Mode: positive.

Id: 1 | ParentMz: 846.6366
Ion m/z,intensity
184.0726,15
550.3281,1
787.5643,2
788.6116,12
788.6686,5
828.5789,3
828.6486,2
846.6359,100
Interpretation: Tentative composition C48H90NNaO7P+. This ion alone may not settle the call. Observed at 7.8 min.
Fragment ions: m/z 550.3281 C28H50NNaO6P+ | m/z 787.5643 C45H81NaO7P+ (loss of C3H9N) | m/z 788.6116 C48H85O6P+• | m/z 846.6359 C48H90NNaO7P+ (precursor)

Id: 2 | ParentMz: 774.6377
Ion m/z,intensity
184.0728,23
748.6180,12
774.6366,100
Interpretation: Likely the lipid PC O-36:1 (C44H88NO7P, [M+H]+). A better scan would help confirm this. Observed at 7.8 min.
Fragment ions: m/z 184.0728 C5H15NO4P+ | m/z 748.6180 C42H87NO7P+ (loss of C2H2) | m/z 774.6366 C44H89NO7P+ (precursor)

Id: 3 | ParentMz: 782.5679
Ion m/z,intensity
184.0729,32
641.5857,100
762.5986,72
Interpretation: Likely the lipid PC 36:4 (C44H80NO8P, [M+H]+). A better scan would help confirm this. Observed at 7.8 min.
Fragment ions: m/z 184.0729 C5H15NO4P+ | m/z 641.5857 C43H77O3+

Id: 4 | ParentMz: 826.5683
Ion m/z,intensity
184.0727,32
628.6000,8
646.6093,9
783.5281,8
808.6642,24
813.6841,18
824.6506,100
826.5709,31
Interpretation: Tentative composition C47H82NNaO7P+. This ion alone may not settle the call. Observed at 7.8 min.

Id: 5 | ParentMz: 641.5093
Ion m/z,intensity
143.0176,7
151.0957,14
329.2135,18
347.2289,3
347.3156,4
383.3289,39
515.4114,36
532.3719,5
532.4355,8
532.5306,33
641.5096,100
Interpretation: C39H70NaO5+; most likely C39H70O5 as [M+Na]+. No structure assigned. Class: Glycerolipids. A better scan would help confirm this. Observed at 7.8 min.
Fragment ions: m/z 151.0957 C6H15O4+ | m/z 347.3156 C20H43O4+ | m/z 515.4114 C33H55O4+ | m/z 641.5096 C39H70NaO5+ (precursor)

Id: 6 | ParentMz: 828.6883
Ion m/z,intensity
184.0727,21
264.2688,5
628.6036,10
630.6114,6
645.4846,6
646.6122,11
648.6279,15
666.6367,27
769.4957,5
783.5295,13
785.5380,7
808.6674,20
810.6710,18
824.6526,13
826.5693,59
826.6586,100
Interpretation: Tentative composition C48H94NO9+. Observed at 7.8 min.

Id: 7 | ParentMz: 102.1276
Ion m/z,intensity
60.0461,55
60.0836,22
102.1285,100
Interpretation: Tentative composition C6H16N+. Observed at 7.8 min.

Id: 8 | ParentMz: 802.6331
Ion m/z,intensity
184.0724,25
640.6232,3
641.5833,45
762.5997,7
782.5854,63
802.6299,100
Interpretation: Composition C45H89NO8P+; not identified further. Observed at 7.8 min.
Fragment ions: m/z 184.0724 C5H15NO4P+ | m/z 640.6232 C40H82NO4+ | m/z 641.5833 C43H77O3+ | m/z 762.5997 C42H85NO8P+ (loss of C3H4) | m/z 802.6299 C45H89NO8P+ (precursor)

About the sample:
Source: Mus musculus
Study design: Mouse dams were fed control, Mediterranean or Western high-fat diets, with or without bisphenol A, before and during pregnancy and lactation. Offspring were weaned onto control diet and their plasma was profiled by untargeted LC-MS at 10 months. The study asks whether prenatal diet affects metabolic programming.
Material: plasma
Time: 10 months
Treatment: maternal Mediterranean diet plus BPA
Data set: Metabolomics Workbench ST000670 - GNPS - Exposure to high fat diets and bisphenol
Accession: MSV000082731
